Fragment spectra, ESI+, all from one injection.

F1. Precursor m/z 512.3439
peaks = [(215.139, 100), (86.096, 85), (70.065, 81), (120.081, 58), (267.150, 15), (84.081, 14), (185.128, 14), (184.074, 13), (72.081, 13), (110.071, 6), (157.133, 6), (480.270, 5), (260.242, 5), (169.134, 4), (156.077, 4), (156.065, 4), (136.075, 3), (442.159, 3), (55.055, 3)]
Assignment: Best ion formula, uncertain: C25H46N5O6+. RT 199 s.
Peaks: m/z 267.150 C17H19N2O+; m/z 215.139 C10H19N2O3+; m/z 185.128 C9H17N2O2+; m/z 169.134 C9H17N2O+; m/z 157.133 C8H17N2O+; m/z 156.077 C6H10N3O2+; m/z 156.065 C7H10NO3+; m/z 120.081 C8H10N+; m/z 110.071 C5H8N3+; m/z 86.096 C5H12N+; m/z 84.081 C5H10N+; m/z 72.081 C4H10N+; m/z 70.065 C4H8N+

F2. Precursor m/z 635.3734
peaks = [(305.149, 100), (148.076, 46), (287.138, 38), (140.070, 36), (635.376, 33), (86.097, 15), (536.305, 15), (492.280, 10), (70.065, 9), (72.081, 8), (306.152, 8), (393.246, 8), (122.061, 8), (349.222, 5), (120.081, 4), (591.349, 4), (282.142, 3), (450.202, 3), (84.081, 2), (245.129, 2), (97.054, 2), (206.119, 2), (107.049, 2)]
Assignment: Tentatively CCC(C)C(NC(=O)C(N)C(C)O)C(=O)NC(CC(C)C)C(=O)NC(C)C(=O)N1CCCC1C(=O)NC(C(=O)O)C(C)C or a related isomer (C29H52N6O8, [M+Na]+). Another ion of the same compound would help confirm this. RT 203 s.
Peaks: m/z 635.376 precursor; m/z 287.138 C16H19N2O3+; m/z 148.076 C9H10NO+; m/z 140.070 C7H10NO2+; m/z 122.061 C7H8NO+; m/z 120.081 C8H10N+; m/z 86.097 C5H12N+; m/z 72.081 C4H10N+; m/z 70.065 C4H8N+

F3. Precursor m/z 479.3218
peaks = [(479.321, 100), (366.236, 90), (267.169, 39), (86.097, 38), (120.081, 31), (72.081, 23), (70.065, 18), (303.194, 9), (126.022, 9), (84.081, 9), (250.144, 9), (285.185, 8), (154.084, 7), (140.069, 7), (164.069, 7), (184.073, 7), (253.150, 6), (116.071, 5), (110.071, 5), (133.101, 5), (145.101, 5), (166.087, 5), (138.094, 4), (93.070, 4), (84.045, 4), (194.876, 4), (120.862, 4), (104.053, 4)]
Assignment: Best ion formula, uncertain: C23H44N4NaO5+. RT 208 s.
Peaks: m/z 479.321 precursor; m/z 366.236 C17H33N3NaO4+ (C6H11NO lost); m/z 303.194 C17H28NaO3+ (C6H16N4O2 lost); m/z 267.169 C12H24N2NaO3+; m/z 253.150 C8H21N4O5+; m/z 250.144 C14H20NO3+; m/z 166.087 C9H12NO2+; m/z 154.084 C6H13NNaO2+; m/z 145.101 C11H13+; m/z 140.069 C5H11NNaO2+; m/z 133.101 C10H13+; m/z 120.081 C8H10N+; m/z 116.071 C5H10NO2+; m/z 110.071 C5H8N3+; m/z 93.070 C7H9+; m/z 86.097 C5H12N+; m/z 84.081 C5H10N+; m/z 84.045 C4H6NO+; m/z 72.081 C4H10N+; m/z 70.065 C4H8N+

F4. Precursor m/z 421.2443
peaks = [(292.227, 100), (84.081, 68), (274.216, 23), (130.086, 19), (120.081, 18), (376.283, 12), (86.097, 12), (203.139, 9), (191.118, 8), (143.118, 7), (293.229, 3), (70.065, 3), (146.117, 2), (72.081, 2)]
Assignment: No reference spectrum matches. Tentative formulas, best first: C21H33N4O5+, score 0.10. By mass alone: 143.118 C7H15N2O+, 130.086 C6H12NO2+, 120.081 C8H10N+, 86.097 C5H12N+, 84.081 C5H10N+. RT 208 s.

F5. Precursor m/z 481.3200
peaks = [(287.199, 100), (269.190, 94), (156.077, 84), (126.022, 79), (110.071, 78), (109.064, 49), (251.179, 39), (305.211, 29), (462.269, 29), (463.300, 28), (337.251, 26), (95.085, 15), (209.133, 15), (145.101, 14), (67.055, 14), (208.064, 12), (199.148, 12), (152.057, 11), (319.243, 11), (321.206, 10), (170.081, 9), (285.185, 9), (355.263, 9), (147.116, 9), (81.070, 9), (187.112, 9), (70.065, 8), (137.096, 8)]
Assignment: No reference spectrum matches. Tentative formulas, best first: C25H45N4O3S+, score 0.09. By mass alone: 170.081 C8H12NO3+, 145.101 C11H13+, 137.096 C9H13O+, 110.071 C5H8N3+, 95.085 C7H11+, 81.070 C6H9+, 70.065 C4H8N+, 67.055 C5H7+. RT 236 s.

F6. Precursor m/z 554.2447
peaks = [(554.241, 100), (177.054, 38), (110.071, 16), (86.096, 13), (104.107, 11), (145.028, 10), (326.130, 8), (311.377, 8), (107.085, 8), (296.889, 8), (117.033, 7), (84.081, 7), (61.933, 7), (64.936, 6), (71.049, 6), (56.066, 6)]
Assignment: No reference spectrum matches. No confident formula. By mass alone: 110.071 C5H8N3+, 107.085 C8H11+, 104.107 C5H14NO+, 86.096 C5H12N+, 84.081 C5H10N+, 71.049 C4H7O+. RT 249 s.

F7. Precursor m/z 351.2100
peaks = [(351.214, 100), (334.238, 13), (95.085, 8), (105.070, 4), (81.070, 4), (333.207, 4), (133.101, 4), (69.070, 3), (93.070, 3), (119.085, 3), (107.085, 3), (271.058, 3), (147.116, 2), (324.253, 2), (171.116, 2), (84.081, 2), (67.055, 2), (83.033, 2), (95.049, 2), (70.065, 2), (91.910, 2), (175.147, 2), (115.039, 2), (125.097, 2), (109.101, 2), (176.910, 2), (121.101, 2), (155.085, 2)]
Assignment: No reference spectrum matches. No confident formula. By mass alone: 171.116 C13H15+, 155.085 C12H11+, 147.116 C11H15+, 133.101 C10H13+, 125.097 C8H13O+, 121.101 C9H13+, 119.085 C9H11+, 115.039 C5H7O3+, 109.101 C8H13+, 107.085 C8H11+, 105.070 C8H9+, 95.085 C7H11+, 95.049 C6H7O+, 93.070 C7H9+, 84.081 C5H10N+, 81.070 C6H9+, 70.065 C4H8N+, 69.070 C5H9+, 67.055 C5H7+. RT 260 s.

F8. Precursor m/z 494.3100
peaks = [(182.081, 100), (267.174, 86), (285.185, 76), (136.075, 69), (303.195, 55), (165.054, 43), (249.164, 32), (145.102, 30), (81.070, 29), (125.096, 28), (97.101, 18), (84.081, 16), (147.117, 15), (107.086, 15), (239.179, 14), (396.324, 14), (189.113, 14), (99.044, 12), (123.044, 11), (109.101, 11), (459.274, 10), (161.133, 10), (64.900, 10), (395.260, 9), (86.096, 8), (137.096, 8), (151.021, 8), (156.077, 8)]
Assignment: Best ion formula, uncertain: C27H44NO7+. RT 263 s.
Peaks: m/z 459.274 C27H39O6+ (H2O + NH3 lost); m/z 395.260 C26H35O3+ (CH9NO4 lost); m/z 303.195 C19H27O3+ (C8H17NO4 lost); m/z 285.185 C19H25O2+; m/z 267.174 C19H23O+; m/z 249.164 C19H21+; m/z 239.179 C18H23+; m/z 189.113 C9H17O4+; m/z 182.081 C9H12NO3+; m/z 165.054 C9H9O3+; m/z 161.133 C12H17+; m/z 147.117 C11H15+; m/z 145.102 C11H13+; m/z 137.096 C9H13O+; m/z 136.075 C8H10NO+; m/z 125.096 C8H13O+; m/z 123.044 C7H7O2+; m/z 109.101 C8H13+; m/z 107.086 C8H11+; m/z 99.044 C5H7O2+; m/z 97.101 C7H13+; m/z 86.096 C5H12N+; m/z 84.081 C5H10N+; m/z 81.070 C6H9+
Candidates for C27H43NO7 [M+H]+, with the chance of each: CCCCCCCCC1OOC(CCCCCCCC(=O)NC(Cc2ccc(O)cc2)C(=O)O)O1 (in silico) (0.12); not listed (0.88)

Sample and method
Organism: Mus musculus
Acquired on: Q Exactive
Preparation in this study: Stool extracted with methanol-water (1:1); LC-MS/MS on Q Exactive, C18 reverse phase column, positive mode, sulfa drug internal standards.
Treatment: MV
Strain: C57BL/6N
Latitude and longitude as deposited: 42.06 N, 87.67 W
Material: stool
Time: necropsy
Extract: methanol-water (1:1)
Sleep: sleep deprivation
Method: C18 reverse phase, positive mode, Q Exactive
Dataset: ONR Primary - Stool
